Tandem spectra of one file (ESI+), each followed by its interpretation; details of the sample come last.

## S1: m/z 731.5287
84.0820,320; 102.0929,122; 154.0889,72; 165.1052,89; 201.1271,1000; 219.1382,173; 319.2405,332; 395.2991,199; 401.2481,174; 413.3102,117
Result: Best ion formula, uncertain: C36H71N6O9+. Retention 393 s.

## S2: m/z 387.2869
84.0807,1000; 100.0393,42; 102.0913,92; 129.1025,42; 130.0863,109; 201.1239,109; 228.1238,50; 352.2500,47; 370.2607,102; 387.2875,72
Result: Losses from the precursor: NH3 to 370.2607. C20H39N2O5+; most likely C20H38N2O5 as [M+H]+. No structure assigned. Class: Carboxylic acids and derivatives. Retention 398 s.

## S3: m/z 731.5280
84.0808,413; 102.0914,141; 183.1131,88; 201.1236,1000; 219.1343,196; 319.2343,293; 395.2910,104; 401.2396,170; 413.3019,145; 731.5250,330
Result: Best ion formula, uncertain: C36H71N6O9+. Retention 388 s.

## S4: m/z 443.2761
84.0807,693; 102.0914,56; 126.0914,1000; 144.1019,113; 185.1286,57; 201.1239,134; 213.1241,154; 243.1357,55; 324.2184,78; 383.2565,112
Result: Low-mass fragments fit 144.1019 C7H14NO2+, 126.0914 C7H12NO+, 102.0914 C5H12NO+, 84.0807 C5H10N+. Often a marker: 84.0807 (lysine or pipecolate immonium); isomers are possible. Ranked ion formulas (unconfirmed): C22H39N2O7+, score 0.74. If right, neutral C22H38N2O7, [M+H]+. Retention 396 s.

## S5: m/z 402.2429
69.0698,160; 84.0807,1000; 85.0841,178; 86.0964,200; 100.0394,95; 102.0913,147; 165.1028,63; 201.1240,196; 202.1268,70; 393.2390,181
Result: Low-mass fragments fit 102.0913 C5H12NO+, 100.0394 C4H6NO2+, 86.0964 C5H12N+, 84.0807 C5H10N+, 69.0698 C5H9+. Often a marker: 86.0964 (leucine or isoleucine immonium), 84.0807 (lysine or pipecolate immonium); isomers are possible. Ranked ion formulas (unconfirmed): C19H36N3O4S+, score 0.25; C27H32NO2+, score 0.19. Retention 393 s.

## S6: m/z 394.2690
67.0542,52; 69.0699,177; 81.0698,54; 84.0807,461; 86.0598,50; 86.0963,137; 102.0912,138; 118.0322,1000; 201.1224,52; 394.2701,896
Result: Composition C19H37N3NaO4+; not identified further. Another ion of the same compound would help confirm this. Retention 386 s.

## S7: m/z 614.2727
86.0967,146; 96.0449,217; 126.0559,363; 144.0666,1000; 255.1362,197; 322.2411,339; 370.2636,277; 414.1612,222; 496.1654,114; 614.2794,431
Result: Low-mass fragments fit 96.0449 C5H6NO+, 86.0967 C5H12N+. Retention 397 s.

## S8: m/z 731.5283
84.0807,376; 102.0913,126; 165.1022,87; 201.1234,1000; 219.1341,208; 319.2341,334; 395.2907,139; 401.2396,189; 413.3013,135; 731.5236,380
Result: Best ion formula, uncertain: C36H71N6O9+. Retention 382 s.

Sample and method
Organism: Streptomyces coelicolor
Acquired on: Orbitrap ID-X
Preparation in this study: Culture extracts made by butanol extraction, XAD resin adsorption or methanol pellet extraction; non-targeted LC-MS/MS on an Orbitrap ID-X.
Run details: method: Orbitrap ID-X LC-MS/MS; extract: butanol
Project: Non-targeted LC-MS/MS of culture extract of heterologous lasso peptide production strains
